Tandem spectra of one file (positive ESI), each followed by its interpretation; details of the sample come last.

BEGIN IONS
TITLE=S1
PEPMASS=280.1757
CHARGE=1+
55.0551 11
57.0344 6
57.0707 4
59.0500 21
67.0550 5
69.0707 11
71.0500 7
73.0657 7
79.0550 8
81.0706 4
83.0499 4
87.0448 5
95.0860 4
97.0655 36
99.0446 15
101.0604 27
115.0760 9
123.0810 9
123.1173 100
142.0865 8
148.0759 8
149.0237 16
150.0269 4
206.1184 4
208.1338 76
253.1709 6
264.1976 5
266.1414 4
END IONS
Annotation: Fragments with one fitting formula: 87.0448 C4H7O2+, 79.0550 C6H7+, 69.0707 C5H9+, 59.0500 C3H7O+, 57.0344 C3H5O+, 55.0551 C4H7+. Formula candidates: C12H26NO6+ (score 0.49, explains 94%). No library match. Retention time: 8.8 min.

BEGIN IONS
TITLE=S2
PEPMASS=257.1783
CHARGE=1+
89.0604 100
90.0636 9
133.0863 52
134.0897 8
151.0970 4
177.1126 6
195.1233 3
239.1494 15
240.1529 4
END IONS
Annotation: [M+NH4]+ of C10H22O6, probably pentaethylene glycol, OCCOCCOCCOCCOCCO. What was isolated is the M+1 isotope of that ion. Retention time: 5.4 min.

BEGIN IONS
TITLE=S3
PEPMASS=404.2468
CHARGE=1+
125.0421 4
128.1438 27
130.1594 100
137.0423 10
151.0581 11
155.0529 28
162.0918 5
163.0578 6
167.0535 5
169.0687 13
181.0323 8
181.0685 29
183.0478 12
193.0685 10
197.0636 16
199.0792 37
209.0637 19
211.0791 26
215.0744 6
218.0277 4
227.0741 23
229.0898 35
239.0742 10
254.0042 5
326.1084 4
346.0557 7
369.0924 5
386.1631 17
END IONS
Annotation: Fragments with one fitting formula: 130.1594 C8H20N+, 128.1438 C8H18N+. Formula candidates: C20H38NO5S+ (score 0.22, explains 83%). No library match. Retention time: 8.2 min.

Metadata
Source given for the study: environmental samples
Sample metadata: material: fracking fluid; method: hydroxyl derivatization
Dataset: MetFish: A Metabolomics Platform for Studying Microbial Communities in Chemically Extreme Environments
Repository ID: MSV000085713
